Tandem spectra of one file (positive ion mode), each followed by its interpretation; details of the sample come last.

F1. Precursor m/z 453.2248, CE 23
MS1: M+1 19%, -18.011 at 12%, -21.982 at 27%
strong (>30%): 453.2244 [C25H34NaO6+ precursor]
medium (5-30%): 81.0698 [C6H9+]
weak (<5%): 57.0699 [C4H9+] 60.8955 89.0599 95.0854 [C7H11+] 155.1432 [C10H19O+] 183.1745 [C12H23O+] 260.9256 433.1720
Tentative composition C25H34NaO6+. This ion alone may not settle the call. Estimated probability 0.73. Elutes at 1180 s.

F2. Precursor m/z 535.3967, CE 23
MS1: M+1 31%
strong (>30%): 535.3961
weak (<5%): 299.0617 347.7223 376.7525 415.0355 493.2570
Likely siloxane background ion. This scan alone may not settle the call. Estimated probability 0.93. Elutes at 1181 s.

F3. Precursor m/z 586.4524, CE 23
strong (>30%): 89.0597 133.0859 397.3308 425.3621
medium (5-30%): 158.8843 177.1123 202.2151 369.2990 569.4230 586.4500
Tentative composition C29H64NO10+. The spectrum may be mixed. Elutes at 1182 s.

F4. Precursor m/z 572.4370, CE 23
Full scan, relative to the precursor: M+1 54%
strong (>30%): 89.0597 [C4H9O2+] 133.0860 [C6H13O3+] 177.1125 [C8H17O4+] 202.0656 229.2160 [C14H29O2+] 555.4097 [C28H59O10+ loss of NH3]
medium (5-30%): 111.1110 115.1142 401.8166
[M+NH4]+ of C28H58O10; a weak lead is CCCCCCCCCCOCCOCCOCCOCCOCCOCCOCCOCCOCCO or something close to it. Estimated probability 0.52. Elutes at 1182 s.
Structure candidates for C28H58O10 [M+NH4]+, most likely first: CCCCCCCCCCOCCOCCOCCOCCOCCOCCOCCOCCOCCO (0.52) | CC(C)CCCCCCCOCCOCCOCCOCCOCCOCCOCCOCCOCCO (0.04) | none of these (0.44)

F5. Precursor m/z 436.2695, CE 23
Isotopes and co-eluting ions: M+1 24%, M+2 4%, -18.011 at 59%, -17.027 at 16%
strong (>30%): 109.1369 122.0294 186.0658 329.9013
Tentative composition C24H38NO6+. This scan alone may not settle the call. Much of the strong signal is not assigned to this ion. Elutes at 1182 s.

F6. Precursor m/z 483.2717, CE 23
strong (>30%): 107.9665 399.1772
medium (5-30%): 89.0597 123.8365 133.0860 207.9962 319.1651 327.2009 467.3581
No confident match or formula. Elutes at 1182 s.

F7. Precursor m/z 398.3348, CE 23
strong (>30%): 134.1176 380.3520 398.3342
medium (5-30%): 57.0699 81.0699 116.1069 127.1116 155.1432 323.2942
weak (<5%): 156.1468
Composition C24H45O4+; not identified further. What was isolated is the M+1 isotope of that ion. The spectrum may be mixed. Elutes at 1182 s.

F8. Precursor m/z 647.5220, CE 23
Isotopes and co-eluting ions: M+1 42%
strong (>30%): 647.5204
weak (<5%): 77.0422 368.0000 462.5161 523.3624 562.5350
Composition C38H72NaO6+; not identified further. This ion alone may not settle the call. Elutes at 1182 s.

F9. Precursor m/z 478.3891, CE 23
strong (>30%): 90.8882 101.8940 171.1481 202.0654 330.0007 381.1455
Tentative composition C29H52NO4+. Much of the strong signal is not assigned to this ion. The spectrum may be mixed. Elutes at 1183 s.

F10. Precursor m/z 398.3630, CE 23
strong (>30%): 116.1070 [C6H14NO+] 134.1175 [C6H16NO2+] 380.3520 [C24H46NO2+ loss of H2O] 398.3634 [C24H48NO3+ precursor]
medium (5-30%): 57.0699 [C4H9+] 81.0698 [C6H9+] 127.1114 [C8H15O+] 155.1429 [C10H19O+] 156.1461 323.2947 [C21H39O2+ loss of C3H9NO]
A weak lead: FA 18:1 amide of diisopropanolamine, C24H47NO3, [M+H]+. Estimated probability 0.60. The spectrum may be mixed. Elutes at 1183 s.

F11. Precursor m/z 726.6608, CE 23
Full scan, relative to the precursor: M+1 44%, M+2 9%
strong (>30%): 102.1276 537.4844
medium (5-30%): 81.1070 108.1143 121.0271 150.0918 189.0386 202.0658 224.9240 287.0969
Tentative composition C44H88NO6+. Elutes at 1184 s.

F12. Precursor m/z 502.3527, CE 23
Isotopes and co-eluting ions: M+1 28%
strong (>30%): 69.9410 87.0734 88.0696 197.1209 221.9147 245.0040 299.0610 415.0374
Likely siloxane background ion. This scan alone may not settle the call. Estimated probability 0.93. Elutes at 1184 s.

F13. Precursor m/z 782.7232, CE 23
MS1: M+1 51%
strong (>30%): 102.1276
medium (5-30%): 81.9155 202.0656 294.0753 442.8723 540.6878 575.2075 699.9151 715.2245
Tentative composition C48H96NO6+. Elutes at 1184 s.

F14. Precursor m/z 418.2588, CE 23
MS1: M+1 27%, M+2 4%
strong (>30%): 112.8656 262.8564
Tentative composition C24H36NO5+. This ion alone may not settle the call. Elutes at 1185 s.

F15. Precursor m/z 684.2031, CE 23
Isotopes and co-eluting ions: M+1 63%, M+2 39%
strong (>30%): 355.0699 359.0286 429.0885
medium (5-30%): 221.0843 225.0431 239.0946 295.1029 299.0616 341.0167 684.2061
Likely siloxane background ion. Estimated probability 0.95. Elutes at 1185 s.

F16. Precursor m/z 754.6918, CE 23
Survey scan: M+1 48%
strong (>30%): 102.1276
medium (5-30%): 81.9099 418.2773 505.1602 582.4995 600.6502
Tentative composition C46H92NO6+. Estimated probability 0.81. Elutes at 1186 s.

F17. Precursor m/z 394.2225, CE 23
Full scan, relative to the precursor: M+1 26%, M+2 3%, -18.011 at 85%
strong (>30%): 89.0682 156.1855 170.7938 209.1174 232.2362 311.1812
Tentative composition C21H32NO6+. This ion alone may not settle the call. Elutes at 1186 s.

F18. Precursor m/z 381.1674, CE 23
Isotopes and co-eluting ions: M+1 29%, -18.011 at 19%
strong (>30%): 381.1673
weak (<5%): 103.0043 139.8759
Tentative composition C21H26NaO5+. This ion alone may not settle the call. Elutes at 1187 s.

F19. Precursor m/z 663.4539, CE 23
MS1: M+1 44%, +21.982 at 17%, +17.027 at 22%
strong (>30%): 551.3278 [C34H48O4P+ loss of C8H16] 607.3901 [C38H56O4P+ loss of C4H8] 663.4534 [C42H64O4P+ precursor]
medium (5-30%): 380.3513 381.3558 495.2652 [C30H40O4P+ loss of C12H24]
weak (<5%): 103.0871 201.9523 342.7267 552.3317
[M+H]+ of C42H63O4P, probably Tris(2,4-di-tert-butylphenyl)phosphate, CC(C)(C)c1ccc(OP(=O)(Oc2ccc(C(C)(C)C)cc2C(C)(C)C)Oc2ccc(C(C)(C)C)cc2C(C)(C)C)c(C(C)(C)C)c1. Likely class: Organic phosphoric acids and derivatives. Estimated probability 0.78. Elutes at 1187 s.
Structure candidates for C42H63O4P [M+H]+, most likely first: Tris(2,4-di-tert-butylphenyl)phosphate, CC(C)(C)c1ccc(OP(=O)(Oc2ccc(C(C)(C)C)cc2C(C)(C)C)Oc2ccc(C(C)(C)C)cc2C(C)(C)C)c(C(C)(C)C)c1 (0.78) | none of these (0.22)

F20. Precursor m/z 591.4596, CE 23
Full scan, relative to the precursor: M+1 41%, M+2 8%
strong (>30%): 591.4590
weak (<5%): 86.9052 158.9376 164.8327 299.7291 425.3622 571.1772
Tentative composition C34H64NaO6+. This scan alone may not settle the call. Elutes at 1187 s.

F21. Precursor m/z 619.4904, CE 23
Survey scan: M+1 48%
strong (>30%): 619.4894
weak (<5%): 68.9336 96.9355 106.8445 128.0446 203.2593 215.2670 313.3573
Composition C36H68NaO6+; not identified further. This ion alone may not settle the call. Elutes at 1187 s.

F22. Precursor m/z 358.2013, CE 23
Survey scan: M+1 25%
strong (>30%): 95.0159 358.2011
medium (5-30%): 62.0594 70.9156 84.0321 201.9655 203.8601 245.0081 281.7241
Tentative composition C21H28NO4+. This scan alone may not settle the call. Elutes at 1188 s.

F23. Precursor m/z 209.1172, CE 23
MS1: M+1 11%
strong (>30%): 135.0804 [C9H11O+ loss of C3H6O2] 209.1171 [C12H17O3+ precursor]
weak (<5%): 149.0232
Ion C12H17O3+, likely [M+H]+ of C12H16O3; structure open. Estimated probability 0.84. Elutes at 1188 s.

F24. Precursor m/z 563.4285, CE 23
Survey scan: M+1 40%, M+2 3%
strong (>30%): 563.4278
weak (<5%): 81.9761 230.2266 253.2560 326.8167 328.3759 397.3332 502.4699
Tentative composition C32H60NaO6+. This scan alone may not settle the call. Elutes at 1189 s.

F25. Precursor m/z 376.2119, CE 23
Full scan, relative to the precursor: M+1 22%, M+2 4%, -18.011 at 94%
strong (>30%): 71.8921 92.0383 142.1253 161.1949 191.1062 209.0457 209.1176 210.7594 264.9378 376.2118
Tentative composition C21H30NO5+. Much of the strong signal is not assigned to this ion. Elutes at 1190 s.

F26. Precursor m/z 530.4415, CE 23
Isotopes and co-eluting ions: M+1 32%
strong (>30%): 266.1755 [C15H24NO3+] 369.3004 [C22H41O4+ loss of C8H19NO2] 427.3887
medium (5-30%): 72.0975 100.0213 110.0443 267.0485
Tentative composition C30H60NO6+. Estimated probability 0.74. Elutes at 1190 s.

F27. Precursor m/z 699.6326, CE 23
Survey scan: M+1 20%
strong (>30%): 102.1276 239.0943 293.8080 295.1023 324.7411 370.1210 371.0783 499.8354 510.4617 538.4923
Composition C42H84NO6+; not identified further. What was isolated is the M+1 isotope of that ion. Elutes at 1190 s.

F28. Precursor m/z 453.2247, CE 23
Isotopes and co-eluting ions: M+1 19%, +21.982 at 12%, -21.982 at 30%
strong (>30%): 453.2244 [C25H34NaO6+ precursor]
medium (5-30%): 81.0698 [C6H9+] 155.1430 [C10H19O+]
weak (<5%): 57.0698 [C4H9+] 71.0855 [C5H11+] 89.0597 109.1011 [C8H13+] 127.1113 [C8H15O+] 183.1742 [C12H23O+] 424.8566
Tentative composition C25H34NaO6+. This ion alone may not settle the call. Estimated probability 0.72. Elutes at 1190 s.

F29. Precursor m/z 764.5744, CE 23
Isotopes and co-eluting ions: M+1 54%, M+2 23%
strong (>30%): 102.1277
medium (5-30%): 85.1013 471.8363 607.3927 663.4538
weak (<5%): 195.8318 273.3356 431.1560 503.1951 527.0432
Not annotated. Elutes at 1190 s.

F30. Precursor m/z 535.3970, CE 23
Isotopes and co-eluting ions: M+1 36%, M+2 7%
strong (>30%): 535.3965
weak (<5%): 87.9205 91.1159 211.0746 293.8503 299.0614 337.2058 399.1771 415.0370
Likely siloxane background ion. This scan alone may not settle the call. Estimated probability 0.93. Elutes at 1192 s.

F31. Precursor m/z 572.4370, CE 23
strong (>30%): 71.0857 [C5H11+] 89.0597 [C4H9O2+] 133.0862 [C6H13O3+] 555.4104 [C28H59O10+ loss of NH3]
medium (5-30%): 104.0381 139.8640 196.9362 572.4359 [C28H62NO10+ precursor]
Ion C28H62NO10+, likely [M+NH4]+ of C28H58O10; structure open. Estimated probability 0.74. The spectrum may be mixed. Elutes at 1192 s.
Structure candidates for C28H58O10 [M+NH4]+, most likely first: CCCCCCCCCCOCCOCCOCCOCCOCCOCCOCCOCCOCCO (0.46) | none of these (0.54)

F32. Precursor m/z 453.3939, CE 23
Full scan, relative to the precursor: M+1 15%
strong (>30%): 453.3936 [C28H53O4+ precursor]
medium (5-30%): 81.0697 [C6H9+] 95.0857 [C7H11+]
weak (<5%): 57.0699 [C4H9+] 68.9676 71.0854 [C5H11+] 127.1114 [C8H15O+] 155.1427 [C10H19O+] 274.1541 381.8330
Tentative composition C28H53O4+. Estimated probability 0.67. Elutes at 1192 s.

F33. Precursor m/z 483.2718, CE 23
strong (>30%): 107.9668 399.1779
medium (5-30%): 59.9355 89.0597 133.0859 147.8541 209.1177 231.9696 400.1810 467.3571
Unknown. Elutes at 1193 s.

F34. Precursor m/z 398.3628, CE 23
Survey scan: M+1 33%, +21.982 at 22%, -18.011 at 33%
strong (>30%): 116.1069 [C6H14NO+] 134.1175 [C6H16NO2+] 380.3523 [C24H46NO2+ loss of H2O] 398.3633 [C24H48NO3+ precursor]
medium (5-30%): 57.0699 [C4H9+] 80.9300 81.0698 [C6H9+] 127.1116 [C8H15O+] 155.1431 [C10H19O+] 323.2944 [C21H39O2+ loss of C3H9NO]
A weak lead: FA 18:1 amide of diisopropanolamine, C24H47NO3, [M+H]+. Estimated probability 0.61. Elutes at 1194 s.

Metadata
Organism: Homo sapiens
Mass spectrometer: Thermo Orbitrap Exploris 240
Run details: time: 48 hours post infection; treatment: mock infection; material: cultured fibroblast cells; strain: HFF-hTERT fibroblasts; infection status: Uninfected; chromatography: Reversed phase; Phenomenex Kinetex C18 (100 x 2.1mm,2.6um)
Dataset: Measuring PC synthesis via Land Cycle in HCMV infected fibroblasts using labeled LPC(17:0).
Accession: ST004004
